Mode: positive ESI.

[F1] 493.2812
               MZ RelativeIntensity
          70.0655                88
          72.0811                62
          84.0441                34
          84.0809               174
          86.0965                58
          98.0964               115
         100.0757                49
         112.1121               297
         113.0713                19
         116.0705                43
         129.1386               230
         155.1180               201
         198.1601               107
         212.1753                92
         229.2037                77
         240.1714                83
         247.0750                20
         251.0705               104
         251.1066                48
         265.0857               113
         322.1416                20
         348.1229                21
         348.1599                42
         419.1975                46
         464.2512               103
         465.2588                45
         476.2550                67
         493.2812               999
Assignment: Tentatively O=C1CC2NCCCNCCCCN(CCCN1)C(=O)C1c3c(cccc32)OC1c1ccc(O)cc1 or a related isomer (C28H36N4O4, [M+H]+). (p = 0.51). Elutes at 1.4 min.
Structure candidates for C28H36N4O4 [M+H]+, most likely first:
O=C1C2c3cc(ccc3OC2c2ccc(O)cc2)C2CC(O)=NCCCN1CCCCNCCCN2, p=30%
O=C1CC2NCCCNCCCCN(CCCN1)C(=O)C1c3c(cccc32)OC1c1ccc(O)cc1, p=18%
O=C1CC2NCCCNCCCCN(CCCN1)C(=O)C=Cc1ccc(O)c(c1)Oc1ccc2cc1, p=8%
none of these, p=44%
Assigned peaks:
m/z 493.2812 C28H37N4O4+ (precursor)
m/z 476.2550 C28H34N3O4+
m/z 419.1975 C25H27N2O4+
m/z 348.1599 C22H22NO3+
m/z 348.1229 C21H18NO4+
m/z 265.0857 C17H13O3+
m/z 251.1066 C17H15O2+
m/z 251.0705 C16H11O3+
m/z 247.0750 C17H11O2+
m/z 240.1714 C12H22N3O2+
m/z 212.1753 C11H22N3O+
m/z 198.1601 C10H20N3O+
m/z 155.1180 C8H15N2O+
m/z 129.1386 C7H17N2+
m/z 116.0705 C5H10NO2+
m/z 113.0713 C5H9N2O+
m/z 112.1121 C7H14N+
m/z 100.0757 C5H10NO+
m/z 98.0964 C6H12N+
m/z 86.0965 C5H12N+
m/z 84.0809 C5H10N+
m/z 84.0441 C4H6NO+
m/z 72.0811 C4H10N+
m/z 70.0655 C4H8N+

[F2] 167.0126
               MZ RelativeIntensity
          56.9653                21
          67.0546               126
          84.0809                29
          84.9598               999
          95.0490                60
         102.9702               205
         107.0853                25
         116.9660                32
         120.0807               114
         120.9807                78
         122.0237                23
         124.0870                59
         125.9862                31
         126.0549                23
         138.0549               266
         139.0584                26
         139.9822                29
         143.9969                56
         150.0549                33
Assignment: Likely inorganic or metal-containing ion. (p = 0.80). Elutes at 1.4 min.

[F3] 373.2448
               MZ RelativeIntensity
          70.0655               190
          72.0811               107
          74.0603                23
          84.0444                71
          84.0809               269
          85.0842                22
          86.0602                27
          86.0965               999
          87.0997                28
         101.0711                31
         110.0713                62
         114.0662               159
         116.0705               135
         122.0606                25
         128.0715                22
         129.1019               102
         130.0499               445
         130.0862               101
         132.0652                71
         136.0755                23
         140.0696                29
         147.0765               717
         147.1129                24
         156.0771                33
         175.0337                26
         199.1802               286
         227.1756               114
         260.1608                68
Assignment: Tentatively Ile-Ile-Gln, CCC(C)C(N)C(=O)NC(C(=O)NC(CCC(N)=O)C(=O)O)C(C)CC or a related isomer (C17H32N4O5, [M+H]+). (p = 0.52). Elutes at 1.3 min.
Structure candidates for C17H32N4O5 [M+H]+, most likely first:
Ile-Ile-Gln, CCC(C)C(N)C(=O)NC(C(=O)NC(CCC(N)=O)C(=O)O)C(C)CC, p=12%
Ile-Leu-Gln, CCC(C)C(N)C(=O)NC(CC(C)C)C(=O)NC(CCC(N)=O)C(=O)O, p=4%
Leu-Leu-Gln, CC(C)CC(N)C(=O)NC(CC(C)C)C(=O)NC(CCC(N)=O)C(=O)O, p=3%
none of these, p=81%
Assigned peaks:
m/z 260.1608 C11H22N3O4+
m/z 227.1756 C12H23N2O2+
m/z 199.1802 C11H23N2O+
m/z 147.0765 C5H11N2O3+
m/z 132.0652 C5H10NO3+
m/z 130.0862 C6H12NO2+
m/z 130.0499 C5H8NO3+
m/z 129.1019 C6H13N2O+
m/z 116.0705 C5H10NO2+
m/z 114.0662 C4H8N3O+
m/z 110.0713 C5H8N3+
m/z 86.0965 C5H12N+
m/z 84.0809 C5H10N+
m/z 84.0444 C4H6NO+
m/z 72.0811 C4H10N+
m/z 70.0655 C4H8N+

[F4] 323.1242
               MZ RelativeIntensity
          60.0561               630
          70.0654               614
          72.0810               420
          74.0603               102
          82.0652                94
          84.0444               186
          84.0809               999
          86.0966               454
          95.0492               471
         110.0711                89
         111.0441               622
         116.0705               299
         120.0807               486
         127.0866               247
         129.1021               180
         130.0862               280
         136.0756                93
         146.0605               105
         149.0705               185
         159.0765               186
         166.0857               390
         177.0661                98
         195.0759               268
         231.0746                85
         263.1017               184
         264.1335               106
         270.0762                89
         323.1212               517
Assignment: Low-mass fragments fit 159.0765 C6H11N2O3+, 130.0862 C6H12NO2+, 127.0866 C6H11N2O+, 120.0807 C8H10N+, 116.0705 C5H10NO2+, 111.0441 C6H7O2+, 110.0711 C5H8N3+, 95.0492 C6H7O+, 86.0966 C5H12N+, 84.0809 C5H10N+, 84.0444 C4H6NO+, 82.0652 C5H8N+, 74.0603 C3H8NO+, 72.0810 C4H10N+, 70.0654 C4H8N+. Ranked ion formulas (unconfirmed): C15H19N2O6+ 0.25. Elutes at 1.3 min.

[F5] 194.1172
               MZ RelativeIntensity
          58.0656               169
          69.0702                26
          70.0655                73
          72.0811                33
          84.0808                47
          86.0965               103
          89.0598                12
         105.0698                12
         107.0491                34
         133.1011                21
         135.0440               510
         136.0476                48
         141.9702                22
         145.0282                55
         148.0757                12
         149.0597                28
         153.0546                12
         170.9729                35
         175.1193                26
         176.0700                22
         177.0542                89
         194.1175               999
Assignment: Ion C11H16NO2+, likely [M+H]+ of C11H15NO2; structure open. (p = 0.81). Elutes at 1.3 min.
Assigned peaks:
m/z 194.1175 C11H16NO2+ (precursor)
m/z 149.0597 C9H9O2+
m/z 135.0440 C8H7O2+
m/z 107.0491 C7H7O+
m/z 86.0965 C5H12N+
m/z 84.0808 C5H10N+
m/z 72.0811 C4H10N+
m/z 70.0655 C4H8N+
m/z 69.0702 C5H9+
m/z 58.0656 C3H8N+

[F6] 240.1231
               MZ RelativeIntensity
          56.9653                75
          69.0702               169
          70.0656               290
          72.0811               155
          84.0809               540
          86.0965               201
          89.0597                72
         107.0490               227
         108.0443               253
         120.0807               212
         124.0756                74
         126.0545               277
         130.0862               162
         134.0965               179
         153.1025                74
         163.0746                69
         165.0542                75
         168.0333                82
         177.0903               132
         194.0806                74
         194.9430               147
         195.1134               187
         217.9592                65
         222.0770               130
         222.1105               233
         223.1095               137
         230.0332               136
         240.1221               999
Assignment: Best ion formula, uncertain: C12H18NO4+. (p = 0.69). Elutes at 1.4 min.
Assigned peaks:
m/z 240.1221 C12H18NO4+ (precursor)
m/z 194.0806 C10H12NO3+
m/z 177.0903 C11H13O2+
m/z 165.0542 C9H9O3+
m/z 163.0746 C10H11O2+
m/z 134.0965 C9H12N+
m/z 130.0862 C6H12NO2+
m/z 126.0545 C6H8NO2+
m/z 124.0756 C7H10NO+
m/z 120.0807 C8H10N+
m/z 108.0443 C6H6NO+
m/z 107.0490 C7H7O+
m/z 89.0597 C4H9O2+
m/z 86.0965 C5H12N+
m/z 84.0809 C5H10N+
m/z 72.0811 C4H10N+
m/z 70.0656 C4H8N+
m/z 69.0702 C5H9+

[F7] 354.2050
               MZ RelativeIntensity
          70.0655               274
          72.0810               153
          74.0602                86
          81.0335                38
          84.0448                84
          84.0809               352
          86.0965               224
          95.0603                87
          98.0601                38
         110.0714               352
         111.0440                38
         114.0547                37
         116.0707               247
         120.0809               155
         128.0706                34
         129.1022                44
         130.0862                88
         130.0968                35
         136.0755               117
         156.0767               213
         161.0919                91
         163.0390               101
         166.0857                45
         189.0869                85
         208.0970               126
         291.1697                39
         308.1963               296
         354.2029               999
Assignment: Low-mass fragments fit 161.0919 C6H13N2O3+, 130.0968 C5H12N3O+, 130.0862 C6H12NO2+, 129.1022 C6H13N2O+, 128.0706 C6H10NO2+, 120.0809 C8H10N+, 116.0707 C5H10NO2+, 114.0547 C5H8NO2+, 98.0601 C5H8NO+, 95.0603 C5H7N2+, 86.0965 C5H12N+, 84.0809 C5H10N+, 84.0448 C4H6NO+, 81.0335 C5H5O+, 74.0602 C3H8NO+, 72.0810 C4H10N+, 70.0655 C4H8N+. Elutes at 1.3 min.

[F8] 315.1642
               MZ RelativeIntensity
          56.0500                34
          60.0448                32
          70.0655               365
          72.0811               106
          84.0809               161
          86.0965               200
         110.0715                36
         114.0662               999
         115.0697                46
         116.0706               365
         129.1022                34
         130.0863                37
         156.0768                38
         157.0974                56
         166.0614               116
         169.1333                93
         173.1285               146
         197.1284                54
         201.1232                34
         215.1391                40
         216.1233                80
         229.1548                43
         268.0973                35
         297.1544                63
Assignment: Low-mass fragments fit 173.1285 C8H17N2O2+, 157.0974 C7H13N2O2+, 116.0706 C5H10NO2+, 86.0965 C5H12N+, 84.0809 C5H10N+, 72.0811 C4H10N+, 70.0655 C4H8N+. Elutes at 1.3 min.

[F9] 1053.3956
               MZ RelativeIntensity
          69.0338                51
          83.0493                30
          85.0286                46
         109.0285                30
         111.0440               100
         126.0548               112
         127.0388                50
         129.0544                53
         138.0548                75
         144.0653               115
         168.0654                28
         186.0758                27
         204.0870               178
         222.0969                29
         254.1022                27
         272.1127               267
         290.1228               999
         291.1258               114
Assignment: Low-mass fragments fit 144.0653 C6H10NO3+, 69.0338 C4H5O+. Elutes at 1.4 min.

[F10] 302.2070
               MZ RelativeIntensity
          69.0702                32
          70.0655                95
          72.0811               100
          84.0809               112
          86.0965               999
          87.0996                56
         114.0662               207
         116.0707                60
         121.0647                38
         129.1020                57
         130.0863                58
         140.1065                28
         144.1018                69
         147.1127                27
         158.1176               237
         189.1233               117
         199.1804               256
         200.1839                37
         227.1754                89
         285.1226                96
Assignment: Ion C14H28N3O4+, likely [M+H]+ of C14H27N3O4; structure open. (p = 0.90). Elutes at 1.3 min.
Assigned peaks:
m/z 227.1754 C12H23N2O2+
m/z 199.1804 C11H23N2O+
m/z 189.1233 C8H17N2O3+
m/z 158.1176 C8H16NO2+
m/z 144.1018 C7H14NO2+
m/z 130.0863 C6H12NO2+
m/z 129.1020 C6H13N2O+
m/z 114.0662 C4H8N3O+
m/z 86.0965 C5H12N+
m/z 84.0809 C5H10N+
m/z 72.0811 C4H10N+
m/z 70.0655 C4H8N+

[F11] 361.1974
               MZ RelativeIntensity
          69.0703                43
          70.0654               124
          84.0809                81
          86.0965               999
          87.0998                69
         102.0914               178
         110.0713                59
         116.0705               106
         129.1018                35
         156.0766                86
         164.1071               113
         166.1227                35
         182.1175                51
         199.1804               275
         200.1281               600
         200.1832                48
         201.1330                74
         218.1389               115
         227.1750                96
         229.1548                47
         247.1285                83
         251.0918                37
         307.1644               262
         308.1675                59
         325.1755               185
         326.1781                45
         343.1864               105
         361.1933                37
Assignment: Ion C16H29N2O7+, likely [M+H]+ of C16H28N2O7; structure open. Class: Carboxylic acids and derivatives. (p = 0.89). Elutes at 1.3 min.
Assigned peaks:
m/z 361.1933 C16H29N2O7+ (precursor)
m/z 343.1864 C16H27N2O6+
m/z 325.1755 C16H25N2O5+
m/z 307.1644 C16H23N2O4+
m/z 247.1285 C10H19N2O5+
m/z 229.1548 C11H21N2O3+
m/z 227.1750 C12H23N2O2+
m/z 218.1389 C10H20NO4+
m/z 200.1281 C10H18NO3+
m/z 199.1804 C11H23N2O+
m/z 182.1175 C10H16NO2+
m/z 164.1071 C10H14NO+
m/z 116.0705 C5H10NO2+
m/z 102.0914 C5H12NO+
m/z 86.0965 C5H12N+
m/z 84.0809 C5H10N+
m/z 70.0654 C4H8N+
m/z 69.0703 C5H9+

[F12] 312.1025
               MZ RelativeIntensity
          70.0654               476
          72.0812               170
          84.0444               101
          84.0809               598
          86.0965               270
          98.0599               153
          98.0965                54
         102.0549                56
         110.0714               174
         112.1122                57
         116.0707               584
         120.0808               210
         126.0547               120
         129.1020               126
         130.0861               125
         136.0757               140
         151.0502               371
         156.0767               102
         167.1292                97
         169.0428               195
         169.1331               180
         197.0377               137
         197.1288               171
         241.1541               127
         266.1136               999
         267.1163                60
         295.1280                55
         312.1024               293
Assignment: Best ion formula, uncertain: C13H18N3O4S+. (p = 0.66). Elutes at 1.4 min.
Assigned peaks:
m/z 312.1024 C13H18N3O4S+ (precursor)
m/z 266.1136 C12H16N3O4+
m/z 197.1288 C10H17N2O2+
m/z 197.0377 C8H9N2O2S+
m/z 169.0428 C7H9N2OS+
m/z 156.0767 C6H10N3O2+
m/z 151.0502 C7H7N2O2+
m/z 136.0757 C8H10NO+
m/z 130.0861 C6H12NO2+
m/z 129.1020 C6H13N2O+
m/z 126.0547 C6H8NO2+
m/z 120.0808 C8H10N+
m/z 116.0707 C5H10NO2+
m/z 112.1122 C7H14N+
m/z 110.0714 C5H8N3+
m/z 102.0549 C4H8NO2+
m/z 98.0965 C6H12N+
m/z 98.0599 C5H8NO+
m/z 86.0965 C5H12N+
m/z 84.0809 C5H10N+
m/z 84.0444 C4H6NO+
m/z 72.0812 C4H10N+
m/z 70.0654 C4H8N+

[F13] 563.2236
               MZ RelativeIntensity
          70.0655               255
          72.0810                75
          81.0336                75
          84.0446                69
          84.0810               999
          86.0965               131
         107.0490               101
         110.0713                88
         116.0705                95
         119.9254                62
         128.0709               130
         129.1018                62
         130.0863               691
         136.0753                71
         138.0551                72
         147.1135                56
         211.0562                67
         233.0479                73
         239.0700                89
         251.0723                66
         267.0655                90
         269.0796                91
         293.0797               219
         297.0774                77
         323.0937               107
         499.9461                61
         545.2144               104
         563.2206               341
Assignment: Best ion formula, uncertain: C27H35N2O11+. (p = 0.72). Elutes at 1.3 min.
Assigned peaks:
m/z 563.2206 C27H35N2O11+ (precursor)
m/z 545.2144 C27H33N2O10+
m/z 293.0797 C18H13O4+
m/z 269.0796 C16H13O4+
m/z 267.0655 C16H11O4+
m/z 239.0700 C15H11O3+
m/z 211.0562 C5H11N2O7+
m/z 147.1135 C6H15N2O2+
m/z 138.0551 C7H8NO2+
m/z 136.0753 C8H10NO+
m/z 130.0863 C6H12NO2+
m/z 129.1018 C6H13N2O+
m/z 128.0709 C6H10NO2+
m/z 116.0705 C5H10NO2+
m/z 107.0490 C7H7O+
m/z 86.0965 C5H12N+
m/z 84.0810 C5H10N+
m/z 84.0446 C4H6NO+
m/z 81.0336 C5H5O+
m/z 72.0810 C4H10N+
m/z 70.0655 C4H8N+

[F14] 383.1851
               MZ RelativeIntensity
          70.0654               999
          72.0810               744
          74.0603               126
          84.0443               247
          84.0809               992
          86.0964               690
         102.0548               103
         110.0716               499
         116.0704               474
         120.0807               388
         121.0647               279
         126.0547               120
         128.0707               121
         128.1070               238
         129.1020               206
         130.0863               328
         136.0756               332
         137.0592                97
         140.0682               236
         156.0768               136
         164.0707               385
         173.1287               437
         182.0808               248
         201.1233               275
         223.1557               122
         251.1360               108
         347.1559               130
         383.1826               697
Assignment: Low-mass fragments fit 130.0863 C6H12NO2+, 128.1070 C7H14NO+, 128.0707 C6H10NO2+, 120.0807 C8H10N+, 116.0704 C5H10NO2+, 102.0548 C4H8NO2+, 86.0964 C5H12N+, 84.0809 C5H10N+, 84.0443 C4H6NO+, 74.0603 C3H8NO+, 72.0810 C4H10N+, 70.0654 C4H8N+. Elutes at 1.4 min.

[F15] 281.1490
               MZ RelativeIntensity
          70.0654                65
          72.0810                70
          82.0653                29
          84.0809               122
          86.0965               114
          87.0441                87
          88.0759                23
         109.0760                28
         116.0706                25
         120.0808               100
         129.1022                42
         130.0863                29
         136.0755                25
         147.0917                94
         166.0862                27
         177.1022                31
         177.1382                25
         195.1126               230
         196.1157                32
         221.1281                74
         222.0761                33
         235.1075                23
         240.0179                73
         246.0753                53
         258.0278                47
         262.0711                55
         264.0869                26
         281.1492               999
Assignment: Ion C14H21N2O4+, likely [M+H]+ of C14H20N2O4; structure open. A better scan would help confirm this. (p = 0.75). Elutes at 1.4 min.
Assigned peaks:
m/z 281.1492 C14H21N2O4+ (precursor)
m/z 235.1075 C12H15N2O3+
m/z 222.0761 C11H12NO4+
m/z 221.1281 C12H17N2O2+
m/z 195.1126 C10H15N2O2+
m/z 177.1382 C11H17N2+
m/z 177.1022 C10H13N2O+
m/z 166.0862 C9H12NO2+
m/z 147.0917 C9H11N2+
m/z 136.0755 C8H10NO+
m/z 130.0863 C6H12NO2+
m/z 129.1022 C6H13N2O+
m/z 120.0808 C8H10N+
m/z 116.0706 C5H10NO2+
m/z 109.0760 C6H9N2+
m/z 88.0759 C4H10NO+
m/z 87.0441 C4H7O2+
m/z 86.0965 C5H12N+
m/z 84.0809 C5H10N+
m/z 82.0653 C5H8N+
m/z 72.0810 C4H10N+
m/z 70.0654 C4H8N+

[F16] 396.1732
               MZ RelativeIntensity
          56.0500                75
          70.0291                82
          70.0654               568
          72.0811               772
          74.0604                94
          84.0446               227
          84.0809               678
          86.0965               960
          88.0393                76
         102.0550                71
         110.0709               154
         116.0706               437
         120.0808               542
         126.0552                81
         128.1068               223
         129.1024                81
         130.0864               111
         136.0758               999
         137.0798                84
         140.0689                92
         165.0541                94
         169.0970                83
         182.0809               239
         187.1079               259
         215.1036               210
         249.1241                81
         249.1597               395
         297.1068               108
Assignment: Best ion formula, uncertain: C16H27N3NaO7+. This ion alone may not settle the call. (p = 0.77). Elutes at 1.3 min.
Assigned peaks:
m/z 249.1597 C14H21N2O2+
m/z 249.1241 C13H17N2O3+
m/z 187.1079 C8H15N2O3+
m/z 182.0809 C9H12NO3+
m/z 169.0970 C8H13N2O2+
m/z 165.0541 C9H9O3+
m/z 140.0689 C5H11NNaO2+
m/z 136.0758 C8H10NO+
m/z 130.0864 C6H12NO2+
m/z 129.1024 C6H13N2O+
m/z 128.1068 C7H14NO+
m/z 126.0552 C6H8NO2+
m/z 120.0808 C8H10N+
m/z 116.0706 C5H10NO2+
m/z 110.0709 C5H8N3+
m/z 102.0550 C4H8NO2+
m/z 88.0393 C3H6NO2+
m/z 86.0965 C5H12N+
m/z 84.0809 C5H10N+
m/z 84.0446 C4H6NO+
m/z 74.0604 C3H8NO+
m/z 72.0811 C4H10N+
m/z 70.0654 C4H8N+
m/z 70.0291 C3H4NO+
m/z 56.0500 C3H6N+

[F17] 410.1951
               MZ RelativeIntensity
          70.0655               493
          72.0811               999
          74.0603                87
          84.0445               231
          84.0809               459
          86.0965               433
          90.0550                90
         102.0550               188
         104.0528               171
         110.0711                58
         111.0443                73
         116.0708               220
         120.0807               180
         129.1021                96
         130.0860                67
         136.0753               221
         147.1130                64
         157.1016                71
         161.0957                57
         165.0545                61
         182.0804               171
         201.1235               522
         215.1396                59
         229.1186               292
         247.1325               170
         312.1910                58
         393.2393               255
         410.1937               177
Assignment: Low-mass fragments fit 157.1016 C12H13+, 147.1130 C6H15N2O2+, 120.0807 C8H10N+, 116.0708 C5H10NO2+, 111.0443 C6H7O2+, 110.0711 C5H8N3+, 102.0550 C4H8NO2+, 90.0550 C3H8NO2+, 86.0965 C5H12N+, 84.0809 C5H10N+, 84.0445 C4H6NO+, 74.0603 C3H8NO+, 72.0811 C4H10N+, 70.0655 C4H8N+. Elutes at 1.4 min.

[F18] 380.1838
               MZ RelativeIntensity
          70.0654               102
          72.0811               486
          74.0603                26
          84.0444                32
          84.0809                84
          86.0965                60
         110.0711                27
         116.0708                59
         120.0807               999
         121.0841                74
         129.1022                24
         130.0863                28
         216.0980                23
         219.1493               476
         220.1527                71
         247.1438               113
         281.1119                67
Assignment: Tentatively Val-Phe-Asp, CC(C)C(N)C(=O)NC(Cc1ccccc1)C(=O)NC(CC(=O)O)C(=O)O or a related isomer (C18H25N3O6, [M+H]+). Class: Polypeptides. (p = 0.63). Elutes at 1.3 min.
Structure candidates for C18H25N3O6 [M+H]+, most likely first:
Val-Phe-Asp, CC(C)C(N)C(=O)NC(Cc1ccccc1)C(=O)NC(CC(=O)O)C(=O)O, p=63%
none of these, p=37%
Assigned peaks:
m/z 281.1119 C13H17N2O5+
m/z 247.1438 C14H19N2O2+
m/z 219.1493 C13H19N2O+
m/z 120.0807 C8H10N+
m/z 116.0708 C5H10NO2+
m/z 86.0965 C5H12N+
m/z 84.0809 C5H10N+
m/z 72.0811 C4H10N+
m/z 70.0654 C4H8N+

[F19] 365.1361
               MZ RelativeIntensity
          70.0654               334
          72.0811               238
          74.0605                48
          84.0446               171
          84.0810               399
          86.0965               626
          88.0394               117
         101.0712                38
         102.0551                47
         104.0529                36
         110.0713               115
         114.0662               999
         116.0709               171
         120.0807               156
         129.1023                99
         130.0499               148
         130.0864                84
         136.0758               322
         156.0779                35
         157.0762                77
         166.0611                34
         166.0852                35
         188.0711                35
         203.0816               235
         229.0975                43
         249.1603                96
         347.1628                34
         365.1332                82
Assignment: Low-mass fragments fit 157.0762 C10H9N2+, 136.0758 C8H10NO+, 130.0864 C6H12NO2+, 130.0499 C5H8NO3+, 129.1023 C6H13N2O+, 120.0807 C8H10N+, 116.0709 C5H10NO2+, 88.0394 C3H6NO2+, 86.0965 C5H12N+, 84.0810 C5H10N+, 84.0446 C4H6NO+, 72.0811 C4H10N+, 70.0654 C4H8N+. Elutes at 1.4 min.

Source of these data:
Sample origin: Mus musculus
Mass spectrometer: Q Exactive
Preparation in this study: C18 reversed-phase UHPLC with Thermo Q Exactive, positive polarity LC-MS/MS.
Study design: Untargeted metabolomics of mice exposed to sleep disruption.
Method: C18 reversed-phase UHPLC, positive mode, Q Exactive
Treatment: sleep disruption (group not specified)
Strain: C57BL/6N
Project: ONR MouseStudy
